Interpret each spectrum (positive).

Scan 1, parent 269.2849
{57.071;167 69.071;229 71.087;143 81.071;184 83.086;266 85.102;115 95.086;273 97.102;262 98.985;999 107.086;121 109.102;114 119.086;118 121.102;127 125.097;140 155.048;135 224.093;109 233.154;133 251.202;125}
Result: Ion C18H37O+, likely [M+H]+ of C18H36O; structure open. Observed at 17.8 min.

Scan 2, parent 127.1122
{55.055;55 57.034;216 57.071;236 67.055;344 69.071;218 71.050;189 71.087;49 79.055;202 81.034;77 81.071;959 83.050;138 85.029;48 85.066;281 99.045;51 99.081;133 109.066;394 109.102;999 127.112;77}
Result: Ion C8H15O+, likely [M+H]+ of C8H14O; structure open. Observed at 17.8 min.
Peak formulas, by exact mass: m/z 55.055 C4H7+ (C4H8O lost); m/z 57.034 C3H5O+ (C5H10 lost); m/z 57.071 C4H9+ (C4H6O lost); m/z 67.055 C5H7+ (C3H8O lost); m/z 69.071 C5H9+ (C3H6O lost); m/z 71.050 C4H7O+ (C4H8 lost); m/z 71.087 C5H11+ (C3H4O lost); m/z 79.055 C6H7+ (C2H8O lost); m/z 81.071 C6H9+ (C2H6O lost); m/z 83.050 C5H7O+ (C3H8 lost); m/z 85.066 C5H9O+ (C3H6 lost); m/z 99.081 C6H11O+ (C2H4 lost); m/z 109.102 C8H13+ (H2O lost); m/z 127.112 C8H15O+ (precursor)

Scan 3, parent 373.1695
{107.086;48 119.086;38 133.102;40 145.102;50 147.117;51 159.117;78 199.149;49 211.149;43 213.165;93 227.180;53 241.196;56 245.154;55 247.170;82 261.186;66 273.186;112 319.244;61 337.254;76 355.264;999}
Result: By mass alone: 159.117 C12H15+, 147.117 C11H15+. No confident formula. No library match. Observed at 17.7 min.

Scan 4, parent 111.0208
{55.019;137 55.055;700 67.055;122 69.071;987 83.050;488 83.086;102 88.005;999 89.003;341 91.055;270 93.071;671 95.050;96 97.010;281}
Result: By mass alone: 55.019 C3H3O+. No confident formula. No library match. Observed at 17.7 min.

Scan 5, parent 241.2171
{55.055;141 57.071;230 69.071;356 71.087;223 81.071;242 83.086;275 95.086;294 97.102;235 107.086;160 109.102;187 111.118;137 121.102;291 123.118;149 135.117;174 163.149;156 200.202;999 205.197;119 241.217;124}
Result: Composition C15H29O2+; not identified further. Observed at 17.9 min.
Peak formulas, by exact mass: m/z 55.055 C4H7+; m/z 57.071 C4H9+; m/z 69.071 C5H9+; m/z 71.087 C5H11+; m/z 81.071 C6H9+; m/z 83.086 C6H11+; m/z 95.086 C7H11+; m/z 97.102 C7H13+; m/z 107.086 C8H11+; m/z 109.102 C8H13+; m/z 111.118 C8H15+; m/z 121.102 C9H13+; m/z 123.118 C9H15+; m/z 163.149 C12H19+ (C3H10O2 lost); m/z 205.197 C15H25+ (2 H2O lost); m/z 241.217 C15H29O2+ (precursor)

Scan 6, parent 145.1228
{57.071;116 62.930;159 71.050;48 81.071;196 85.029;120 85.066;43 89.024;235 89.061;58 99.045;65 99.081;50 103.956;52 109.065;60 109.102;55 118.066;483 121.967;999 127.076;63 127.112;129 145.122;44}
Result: Ion C8H17O2+, likely [M+H]+ of C8H16O2; structure open. Some main peaks are unassigned, so the spectrum may be mixed. Observed at 17.7 min.

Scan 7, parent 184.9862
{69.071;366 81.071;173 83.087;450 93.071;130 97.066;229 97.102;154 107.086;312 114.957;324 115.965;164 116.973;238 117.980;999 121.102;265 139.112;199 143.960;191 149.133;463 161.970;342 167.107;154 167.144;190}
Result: No confident formula. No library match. Observed at 17.9 min.

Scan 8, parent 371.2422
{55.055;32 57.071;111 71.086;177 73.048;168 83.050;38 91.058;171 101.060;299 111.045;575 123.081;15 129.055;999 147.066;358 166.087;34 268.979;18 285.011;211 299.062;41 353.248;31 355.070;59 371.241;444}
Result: Likely siloxane background ion. A better scan would help confirm this. Observed at 17.8 min.

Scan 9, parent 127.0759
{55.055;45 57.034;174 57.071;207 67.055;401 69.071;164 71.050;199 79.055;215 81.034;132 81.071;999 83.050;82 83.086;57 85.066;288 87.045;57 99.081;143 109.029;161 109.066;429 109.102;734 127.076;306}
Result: Ion C7H11O2+, likely [M+H]+ of C7H10O2; structure open. Observed at 17.8 min.
Peak formulas, by exact mass: m/z 55.055 C4H7+ (C3H4O2 lost); m/z 57.034 C3H5O+ (C4H6O lost); m/z 57.071 C4H9+ (C3H2O2 lost); m/z 67.055 C5H7+ (C2H4O2 lost); m/z 69.071 C5H9+ (C2H2O2 lost); m/z 71.050 C4H7O+ (C3H4O lost); m/z 79.055 C6H7+ (CH4O2 lost); m/z 81.034 C5H5O+ (C2H6O lost); m/z 81.071 C6H9+ (CH2O2 lost); m/z 83.050 C5H7O+ (C2H4O lost); m/z 83.086 C6H11+ (CO2 lost); m/z 85.066 C5H9O+ (C2H2O lost); m/z 87.045 C4H7O2+ (C3H4 lost); m/z 99.081 C6H11O+ (CO lost); m/z 109.066 C7H9O+ (H2O lost); m/z 127.076 C7H11O2+ (precursor)

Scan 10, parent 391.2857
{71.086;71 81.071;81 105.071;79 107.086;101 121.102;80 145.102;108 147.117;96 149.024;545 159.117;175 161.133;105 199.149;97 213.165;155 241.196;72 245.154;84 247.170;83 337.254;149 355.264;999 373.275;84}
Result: Likely 12-Ketolithocholic acid, CC(CCC(=O)O)C1CCC2C3CCC4CC(O)CCC4(C)C3CC(=O)C12C or a close isomer (C24H38O4, [M+H]+). Class: Steroids and steroid derivatives. Observed at 17.7 min.
Candidates for C24H38O4 [M+H]+, with the chance of each: 12-Ketolithocholic acid, CC(CCC(=O)O)C1CCC2C3CCC4CC(O)CCC4(C)C3CC(=O)C12C (28%); 3beta-Hydroxy-11-oxo-5beta-cholan-24-oic Acid, CC(CCC(=O)O)C1CCC2C3CCC4CC(O)CCC4(C)C3C(=O)CC12C (12%); 3alpha,7beta-Dihydroxy-5beta-chol-22-en-24-oic Acid, CC(C=CC(=O)O)C1CCC2C3C(O)CC4CC(O)CCC4(C)C3CCC12C (6%); 7beta-Hydroxy-12-oxo-5beta-cholan-24-oic Acid, CC(CCC(=O)O)C1CCC2C3C(O)CC4CCCCC4(C)C3CC(=O)C12C (5%); not listed (49%)
Peak formulas, by exact mass: m/z 71.086 C5H11+; m/z 81.071 C6H9+; m/z 105.071 C8H9+; m/z 107.086 C8H11+; m/z 121.102 C9H13+; m/z 145.102 C11H13+; m/z 147.117 C11H15+; m/z 149.024 C8H5O3+; m/z 159.117 C12H15+; m/z 161.133 C12H17+; m/z 199.149 C15H19+; m/z 213.165 C16H21+; m/z 241.196 C18H25+; m/z 245.154 C16H21O2+; m/z 247.170 C16H23O2+; m/z 337.254 C24H33O+ (3 H2O lost); m/z 355.264 C24H35O2+ (2 H2O lost); m/z 373.275 C24H37O3+ (H2O lost)

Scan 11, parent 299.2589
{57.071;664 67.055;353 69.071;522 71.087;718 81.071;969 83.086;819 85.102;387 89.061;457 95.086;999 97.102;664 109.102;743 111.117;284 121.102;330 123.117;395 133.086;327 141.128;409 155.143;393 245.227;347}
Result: Ion C18H35O3+, likely [M+H]+ of C18H34O3; structure open. Class: Fatty Acyls. Observed at 17.6 min.
Candidates for C18H34O3 [M+H]+, with the chance of each: 9-Oxooctadecanoic acid, CCCCCCCCCC(=O)CCCCCCCC(=O)O (30%); 10-Oxooctadecanoic acid, CCCCCCCCC(=O)CCCCCCCCC(=O)O (5%); FA 18:1+1O, CCCCCCCCC1OC1CCCCCCCC(=O)O (4%); not listed (61%)
Peak formulas, by exact mass: m/z 57.071 C4H9+; m/z 67.055 C5H7+; m/z 69.071 C5H9+; m/z 71.087 C5H11+; m/z 81.071 C6H9+; m/z 83.086 C6H11+; m/z 85.102 C6H13+; m/z 95.086 C7H11+; m/z 97.102 C7H13+; m/z 109.102 C8H13+; m/z 111.117 C8H15+; m/z 121.102 C9H13+; m/z 123.117 C9H15+; m/z 141.128 C9H17O+; m/z 155.143 C10H19O+; m/z 245.227 C18H29+ (3 H2O lost)

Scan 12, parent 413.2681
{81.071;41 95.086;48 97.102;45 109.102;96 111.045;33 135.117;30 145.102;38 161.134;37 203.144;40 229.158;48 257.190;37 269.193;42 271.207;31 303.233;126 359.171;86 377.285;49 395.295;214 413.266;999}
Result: By mass alone: 161.134 C12H17+, 145.102 C11H13+, 135.117 C10H15+, 109.102 C8H13+, 97.102 C7H13+, 95.086 C7H11+, 81.071 C6H9+. No confident formula. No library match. Observed at 17.8 min.

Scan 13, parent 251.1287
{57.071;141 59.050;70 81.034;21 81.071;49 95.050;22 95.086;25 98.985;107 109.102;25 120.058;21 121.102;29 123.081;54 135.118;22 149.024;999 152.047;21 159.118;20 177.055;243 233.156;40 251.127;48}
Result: Ion C14H19O4+, likely [M+H]+ of C14H18O4; structure open. Class: Benzene and substituted derivatives. Observed at 17.9 min.
Candidates for C14H18O4 [M+H]+, with the chance of each: 2-O-butyl 1-O-ethyl benzene-1,2-dicarboxylate, CCCCOC(=O)c1ccccc1C(=O)OCC (7%); 1-O-ethyl 2-O-(2-methylpropyl) benzene-1,2-dicarboxylate, CCOC(=O)c1ccccc1C(=O)OCC(C)C (4%); not listed (89%)
Peak formulas, by exact mass: m/z 57.071 C4H9+; m/z 59.050 C3H7O+; m/z 81.071 C6H9+; m/z 123.081 C8H11O+; m/z 149.024 C8H5O3+; m/z 177.055 C10H9O3+ (C4H10O lost); m/z 251.127 C14H19O4+ (precursor)

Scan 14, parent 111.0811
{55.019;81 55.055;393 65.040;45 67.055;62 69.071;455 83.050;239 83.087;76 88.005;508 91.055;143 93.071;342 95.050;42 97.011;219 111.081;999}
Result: Ion C7H11O+, likely [M+H]+ of C7H10O; structure open. Observed at 17.9 min.
Candidates for C7H10O [M+H]+, with the chance of each: 3-cyclohexene-1-carboxaldehyde, O=CC1CC=CCC1 (36%); not listed (64%)
Peak formulas, by exact mass: m/z 55.019 C3H3O+ (C4H8 lost); m/z 55.055 C4H7+ (C3H4O lost); m/z 65.040 C5H5+ (C2H6O lost); m/z 67.055 C5H7+ (C2H4O lost); m/z 69.071 C5H9+ (C2H2O lost); m/z 83.050 C5H7O+ (C2H4 lost); m/z 83.087 C6H11+ (CO lost); m/z 93.071 C7H9+ (H2O lost); m/z 95.050 C6H7O+ (CH4 lost); m/z 111.081 C7H11O+ (precursor)

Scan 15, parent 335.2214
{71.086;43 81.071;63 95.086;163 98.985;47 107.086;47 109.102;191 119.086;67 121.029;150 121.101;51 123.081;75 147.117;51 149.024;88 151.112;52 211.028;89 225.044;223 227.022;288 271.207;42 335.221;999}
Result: Mass differences fit CH2O2 + H2O to 271.207. By mass alone: 147.117 C11H15+, 121.101 C9H13+, 119.086 C9H11+, 109.102 C8H13+, 107.086 C8H11+, 95.086 C7H11+, 81.071 C6H9+, 71.086 C5H11+. No confident formula. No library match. Observed at 17.7 min.

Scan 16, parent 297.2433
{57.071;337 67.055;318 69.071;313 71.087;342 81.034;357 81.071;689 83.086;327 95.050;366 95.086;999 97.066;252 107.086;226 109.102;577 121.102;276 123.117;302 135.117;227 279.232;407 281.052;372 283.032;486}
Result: A weak lead: FA 18:1;O2, C18H34O4, [M+H-H2O]+. Observed at 17.8 min.
Peak formulas, by exact mass: m/z 57.071 C4H9+; m/z 67.055 C5H7+; m/z 69.071 C5H9+; m/z 71.087 C5H11+; m/z 81.034 C5H5O+; m/z 81.071 C6H9+; m/z 83.086 C6H11+; m/z 95.050 C6H7O+; m/z 95.086 C7H11+; m/z 97.066 C6H9O+; m/z 107.086 C8H11+; m/z 109.102 C8H13+; m/z 121.102 C9H13+; m/z 123.117 C9H15+; m/z 135.117 C10H15+; m/z 279.232 C18H31O2+ (H2O lost)

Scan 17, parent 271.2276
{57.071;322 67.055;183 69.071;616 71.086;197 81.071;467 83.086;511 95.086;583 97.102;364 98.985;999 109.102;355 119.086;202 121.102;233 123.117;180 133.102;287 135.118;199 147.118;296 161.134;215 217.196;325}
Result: Tentative composition C16H31O3+. Observed at 17.7 min.
Peak formulas, by exact mass: m/z 57.071 C4H9+; m/z 67.055 C5H7+; m/z 69.071 C5H9+; m/z 71.086 C5H11+; m/z 81.071 C6H9+; m/z 83.086 C6H11+; m/z 95.086 C7H11+; m/z 97.102 C7H13+; m/z 109.102 C8H13+; m/z 119.086 C9H11+; m/z 121.102 C9H13+; m/z 123.117 C9H15+; m/z 133.102 C10H13+; m/z 135.118 C10H15+; m/z 147.118 C11H15+; m/z 217.196 C16H25+ (3 H2O lost)

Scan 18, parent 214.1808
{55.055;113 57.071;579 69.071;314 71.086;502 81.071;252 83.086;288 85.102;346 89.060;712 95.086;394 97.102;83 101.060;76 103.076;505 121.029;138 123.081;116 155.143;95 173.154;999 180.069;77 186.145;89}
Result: Tentative composition C12H24NO2+. Observed at 17.8 min.
Peak formulas, by exact mass: m/z 55.055 C4H7+; m/z 57.071 C4H9+; m/z 69.071 C5H9+; m/z 71.086 C5H11+; m/z 81.071 C6H9+; m/z 83.086 C6H11+; m/z 85.102 C6H13+; m/z 95.086 C7H11+; m/z 97.102 C7H13+; m/z 101.060 C5H9O2+; m/z 103.076 C5H11O2+; m/z 155.143 C10H19O+ (C2H5NO lost); m/z 173.154 C10H21O2+ (C2H3N lost)

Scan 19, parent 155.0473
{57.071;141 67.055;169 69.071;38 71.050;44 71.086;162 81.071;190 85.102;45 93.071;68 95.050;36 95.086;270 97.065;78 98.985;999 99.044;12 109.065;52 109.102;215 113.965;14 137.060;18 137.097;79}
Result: Tentatively Diethyl hydrogen phosphate, CCOP(=O)(O)OCC (C4H11O4P, [M+H]+). The call may need more than this one scan. Observed at 17.7 min.
Candidates for C4H11O4P [M+H]+, with the chance of each: Diethyl hydrogen phosphate, CCOP(=O)(O)OCC (63%); not listed (37%)
Peak formulas, by exact mass: m/z 57.071 C4H9+ (H3PO4 lost); m/z 71.050 C4H7O+ (H5O3P lost); m/z 98.985 H4O4P+ (C4H8 lost)

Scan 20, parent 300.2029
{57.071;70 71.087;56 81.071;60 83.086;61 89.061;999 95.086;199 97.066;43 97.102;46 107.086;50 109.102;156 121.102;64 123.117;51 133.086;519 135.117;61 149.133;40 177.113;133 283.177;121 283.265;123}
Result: Likely Hexaethylene glycol, OCCOCCOCCOCCOCCOCCO (C12H26O7, [M+NH4]+). Class: Organooxygen compounds. Observed at 17.9 min.
Candidates for C12H26O7 [M+NH4]+, with the chance of each: Hexaethylene glycol, OCCOCCOCCOCCOCCOCCO (89%); not listed (11%)
Peak formulas, by exact mass: m/z 57.071 C4H9+; m/z 71.087 C5H11+; m/z 81.071 C6H9+; m/z 83.086 C6H11+; m/z 89.061 C4H9O2+ (*CCOCCO); m/z 95.086 C7H11+; m/z 97.066 C6H9O+; m/z 97.102 C7H13+; m/z 107.086 C8H11+; m/z 109.102 C8H13+; m/z 121.102 C9H13+; m/z 123.117 C9H15+; m/z 133.086 C6H13O3+ (*CCOCCOCCO); m/z 135.117 C10H15+; m/z 283.177 C12H27O7+ (NH3 lost)

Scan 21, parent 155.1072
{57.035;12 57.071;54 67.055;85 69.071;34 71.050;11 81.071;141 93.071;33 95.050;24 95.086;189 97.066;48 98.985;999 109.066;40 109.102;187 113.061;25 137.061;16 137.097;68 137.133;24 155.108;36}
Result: Ion C9H15O2+, likely [M+H]+ of C9H14O2; structure open. Some main peaks are unassigned, so the spectrum may be mixed. Observed at 17.6 min.

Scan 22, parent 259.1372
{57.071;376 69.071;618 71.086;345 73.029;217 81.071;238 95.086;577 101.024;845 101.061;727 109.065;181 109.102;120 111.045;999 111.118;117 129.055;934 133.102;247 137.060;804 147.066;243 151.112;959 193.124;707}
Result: Candidate ion formulas, none certain: C13H23O3S+ 0.86. Under C13H23O3S+: assigned ions: 193.124 C12H17O2+, 151.112 C10H15O+, 137.060 C8H9O2+, 133.102 C10H13+, 129.055 C6H9O3+, 111.118 C8H15+, 111.045 C6H7O2+, 109.102 C8H13+, 109.065 C7H9O+, 101.061 C5H9O2+, 101.024 C4H5O3+, 95.086 C7H11+, 81.071 C6H9+, 73.029 C3H5O2+, 71.086 C5H11+, 69.071 C5H9+, 57.071 C4H9+. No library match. Observed at 17.8 min.

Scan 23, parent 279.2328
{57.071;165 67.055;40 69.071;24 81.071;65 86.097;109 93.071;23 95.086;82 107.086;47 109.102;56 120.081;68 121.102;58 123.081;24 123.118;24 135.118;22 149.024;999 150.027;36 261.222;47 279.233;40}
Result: By mass alone: 121.102 C9H13+, 109.102 C8H13+, 95.086 C7H11+, 86.097 C5H12N+, 81.071 C6H9+, 57.071 C4H9+. No confident formula. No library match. Observed at 17.8 min.

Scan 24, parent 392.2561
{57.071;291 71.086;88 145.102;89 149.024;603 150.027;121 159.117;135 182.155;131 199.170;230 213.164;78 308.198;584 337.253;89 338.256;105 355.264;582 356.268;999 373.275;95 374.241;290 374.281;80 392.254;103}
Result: By mass alone: 159.117 C12H15+, 145.102 C11H13+, 71.086 C5H11+, 57.071 C4H9+. No confident formula. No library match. Observed at 17.8 min.

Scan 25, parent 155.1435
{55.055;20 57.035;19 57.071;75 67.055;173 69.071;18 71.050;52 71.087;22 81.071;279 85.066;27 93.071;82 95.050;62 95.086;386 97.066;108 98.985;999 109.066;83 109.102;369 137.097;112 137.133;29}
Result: Ion C10H19O+, likely [M+H]+ of C10H18O; structure open. Observed at 17.9 min.
Peak formulas, by exact mass: m/z 57.071 C4H9+ (C6H10O lost); m/z 67.055 C5H7+ (C5H12O lost); m/z 71.050 C4H7O+ (C6H12 lost); m/z 81.071 C6H9+ (C4H10O lost); m/z 93.071 C7H9+ (C3H10O lost); m/z 95.086 C7H11+ (C3H8O lost); m/z 97.066 C6H9O+ (C4H10 lost); m/z 109.102 C8H13+ (C2H6O lost)

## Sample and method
Source: Mus musculus
MS platform: Q-Exactive
Study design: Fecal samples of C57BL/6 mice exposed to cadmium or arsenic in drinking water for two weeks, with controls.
Material: feces
Time: 2 weeks exposure
Strain: C57BL/6
Method: nanoLC Q-Exactive positive DDA
Medium: drinking water
Study: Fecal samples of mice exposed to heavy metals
